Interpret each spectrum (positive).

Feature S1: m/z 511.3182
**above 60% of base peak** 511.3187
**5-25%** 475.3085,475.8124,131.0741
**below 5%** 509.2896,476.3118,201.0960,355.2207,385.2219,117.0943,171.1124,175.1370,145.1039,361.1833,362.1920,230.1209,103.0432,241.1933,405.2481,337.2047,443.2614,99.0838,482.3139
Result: Best ion formula, uncertain: C26H49NaO6P+. Another ion of the same compound would help confirm this. It comes off at 6.8 min.

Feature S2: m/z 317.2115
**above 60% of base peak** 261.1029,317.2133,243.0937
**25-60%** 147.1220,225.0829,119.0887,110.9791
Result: Best ion formula, uncertain: C20H29O3+. This scan alone may not settle the call. Some main peaks are unassigned, so the spectrum may be mixed. It comes off at 6.8 min.

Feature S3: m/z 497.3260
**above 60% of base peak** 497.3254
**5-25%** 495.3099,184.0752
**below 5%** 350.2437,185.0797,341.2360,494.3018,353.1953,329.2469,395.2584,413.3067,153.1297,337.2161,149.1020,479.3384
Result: Formula candidates: C26H45N2O7+ (score 0.09, explains 90%). It comes off at 6.9 min.

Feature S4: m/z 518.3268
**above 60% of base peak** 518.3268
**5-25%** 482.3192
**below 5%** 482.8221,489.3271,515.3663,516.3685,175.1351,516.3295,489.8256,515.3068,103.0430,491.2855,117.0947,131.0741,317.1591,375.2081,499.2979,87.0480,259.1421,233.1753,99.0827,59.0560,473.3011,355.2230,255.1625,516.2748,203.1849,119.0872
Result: Best ion formula, uncertain: C26H49NO7P+. This scan alone may not settle the call. It comes off at 7.1 min.

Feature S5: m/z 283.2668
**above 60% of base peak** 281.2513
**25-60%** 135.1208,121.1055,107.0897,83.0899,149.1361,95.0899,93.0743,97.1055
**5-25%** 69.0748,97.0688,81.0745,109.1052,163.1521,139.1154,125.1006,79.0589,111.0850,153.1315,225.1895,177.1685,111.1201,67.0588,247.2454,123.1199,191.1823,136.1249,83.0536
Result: Best ion formula, uncertain: C18H35O2+. Some main peaks are unassigned, so the spectrum may be mixed. It comes off at 7.2 min.

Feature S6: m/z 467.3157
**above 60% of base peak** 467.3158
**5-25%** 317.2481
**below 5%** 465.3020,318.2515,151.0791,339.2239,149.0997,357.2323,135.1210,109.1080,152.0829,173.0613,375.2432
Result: Best ion formula, uncertain: C28H44NaO4+. This scan alone may not settle the call. It comes off at 7.2 min.

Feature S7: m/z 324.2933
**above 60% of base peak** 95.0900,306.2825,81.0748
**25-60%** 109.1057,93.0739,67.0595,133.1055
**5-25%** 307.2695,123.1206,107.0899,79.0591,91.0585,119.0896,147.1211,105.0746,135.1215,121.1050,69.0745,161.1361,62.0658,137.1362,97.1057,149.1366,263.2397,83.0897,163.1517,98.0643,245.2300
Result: Losses from the precursor: H2O to 306.2825. Best ion formula, uncertain: C20H38NO2+. This scan alone may not settle the call. Some main peaks are unassigned, so the spectrum may be mixed. It comes off at 7.3 min.

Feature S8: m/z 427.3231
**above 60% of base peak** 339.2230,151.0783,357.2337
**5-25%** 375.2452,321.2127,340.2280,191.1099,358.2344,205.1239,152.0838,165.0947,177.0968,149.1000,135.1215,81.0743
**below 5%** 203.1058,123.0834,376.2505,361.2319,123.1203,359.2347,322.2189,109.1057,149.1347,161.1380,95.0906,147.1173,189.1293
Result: Best ion formula, uncertain: C28H43O3+. Some main peaks are unassigned, so the spectrum may be mixed. It comes off at 7.3 min.

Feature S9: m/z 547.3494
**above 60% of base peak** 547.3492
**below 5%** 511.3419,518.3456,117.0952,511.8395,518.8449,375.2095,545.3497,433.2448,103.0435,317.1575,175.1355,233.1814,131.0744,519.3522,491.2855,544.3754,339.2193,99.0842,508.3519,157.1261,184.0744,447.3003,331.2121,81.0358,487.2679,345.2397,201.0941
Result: Losses from the precursor: CO to 519.3522, C4H8 to 491.2855. It comes off at 7.3 min.

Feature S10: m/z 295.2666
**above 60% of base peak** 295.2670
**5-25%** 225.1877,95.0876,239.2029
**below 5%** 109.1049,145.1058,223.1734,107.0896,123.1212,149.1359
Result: Losses from the precursor: C4H8 to 239.2029. Main product ions: 239.2029 C15H27O2+, 225.1877 C14H25O2+, 95.0876 C7H11+. Best ion formula, uncertain: C19H35O2+. It comes off at 7.4 min.

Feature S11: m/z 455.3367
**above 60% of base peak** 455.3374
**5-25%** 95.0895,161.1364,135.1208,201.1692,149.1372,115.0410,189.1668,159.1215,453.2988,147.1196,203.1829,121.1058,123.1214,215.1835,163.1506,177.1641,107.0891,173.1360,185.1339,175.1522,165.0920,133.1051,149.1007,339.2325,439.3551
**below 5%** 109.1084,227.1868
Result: Composition C24H48NaO6+; not identified further. This scan alone may not settle the call. It comes off at 7.4 min.

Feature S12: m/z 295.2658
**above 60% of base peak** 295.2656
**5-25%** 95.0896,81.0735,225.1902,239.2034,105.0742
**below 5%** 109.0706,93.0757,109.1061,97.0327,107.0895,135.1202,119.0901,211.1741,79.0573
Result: Losses from the precursor: C4H8 to 239.2034. Best ion formula, uncertain: C19H35O2+. This scan alone may not settle the call. It comes off at 7.4 min.

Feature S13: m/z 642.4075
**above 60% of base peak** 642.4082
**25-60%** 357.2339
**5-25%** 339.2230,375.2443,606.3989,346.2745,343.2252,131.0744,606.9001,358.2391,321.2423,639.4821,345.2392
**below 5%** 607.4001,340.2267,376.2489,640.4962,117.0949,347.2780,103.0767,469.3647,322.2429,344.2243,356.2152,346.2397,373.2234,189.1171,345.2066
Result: Formula candidates: C34H62NO6P2+ (score 0.10, explains 83%). It comes off at 7.4 min.

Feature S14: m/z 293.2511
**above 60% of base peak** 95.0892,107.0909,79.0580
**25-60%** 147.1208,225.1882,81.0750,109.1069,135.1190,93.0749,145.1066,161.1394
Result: Losses from the precursor: C5H8 to 225.1882. Best ion formula, uncertain: C19H33O2+. This scan alone may not settle the call. Some main peaks are unassigned, so the spectrum may be mixed. It comes off at 7.5 min.

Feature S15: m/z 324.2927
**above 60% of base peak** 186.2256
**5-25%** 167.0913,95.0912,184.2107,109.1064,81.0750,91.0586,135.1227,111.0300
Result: Best ion formula, uncertain: C20H38NO2+. This scan alone may not settle the call. Some main peaks are unassigned, so the spectrum may be mixed. It comes off at 7.6 min.

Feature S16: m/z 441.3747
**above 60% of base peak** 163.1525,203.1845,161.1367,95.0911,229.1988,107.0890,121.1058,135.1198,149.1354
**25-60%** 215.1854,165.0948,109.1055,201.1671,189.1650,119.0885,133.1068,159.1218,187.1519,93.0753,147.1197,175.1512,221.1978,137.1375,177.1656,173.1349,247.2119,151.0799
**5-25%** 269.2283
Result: Composition C30H49O2+; not identified further. This scan alone may not settle the call. Some main peaks are unassigned, so the spectrum may be mixed. It comes off at 7.6 min.

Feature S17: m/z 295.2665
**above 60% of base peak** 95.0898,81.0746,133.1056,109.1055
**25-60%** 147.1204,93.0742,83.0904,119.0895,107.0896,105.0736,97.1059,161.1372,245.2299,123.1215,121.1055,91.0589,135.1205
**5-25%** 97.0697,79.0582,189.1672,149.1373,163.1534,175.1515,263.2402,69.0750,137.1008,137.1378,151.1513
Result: Losses from the precursor: CH4O to 263.2402. Main product ions: 263.2402 C18H31O+, 245.2299 C18H29+. Best ion formula, uncertain: C19H35O2+. Some main peaks are unassigned, so the spectrum may be mixed. It comes off at 7.8 min.

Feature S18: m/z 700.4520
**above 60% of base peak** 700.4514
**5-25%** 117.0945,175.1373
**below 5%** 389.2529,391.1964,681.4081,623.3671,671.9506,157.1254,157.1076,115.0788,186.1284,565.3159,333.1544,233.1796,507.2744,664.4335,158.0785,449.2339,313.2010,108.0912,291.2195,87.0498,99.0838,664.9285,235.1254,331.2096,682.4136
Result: Losses from the precursor: 2 H2O to 664.4335. It comes off at 7.9 min.

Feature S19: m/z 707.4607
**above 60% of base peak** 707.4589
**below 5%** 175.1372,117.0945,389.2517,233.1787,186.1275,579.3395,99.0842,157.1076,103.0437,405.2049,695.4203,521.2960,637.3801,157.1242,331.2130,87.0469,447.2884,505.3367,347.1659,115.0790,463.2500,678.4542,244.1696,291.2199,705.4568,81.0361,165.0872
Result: Best ion formula, uncertain: C34H68NaO13+. This scan alone may not settle the call. It comes off at 8.1 min.

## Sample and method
Species: Mus musculus
Instrument: impact
Preparation in this study: Frozen fecal pellets extracted with 50% methanol; reverse-phase C18 LC-MS on a Bruker maXis Impact QTOF, ESI positive mode.
Health: Chagas disease (infected)
Latitude and longitude as deposited: 32.84 N, 117.26 W
Infection phase: post
Material: feces
Treatment: Trypanosoma cruzi infection (CL+Luc)
Time: day 17 post-infection
Method: LC-MS C18 positive ESI, maXis Impact
Extract: 50% methanol
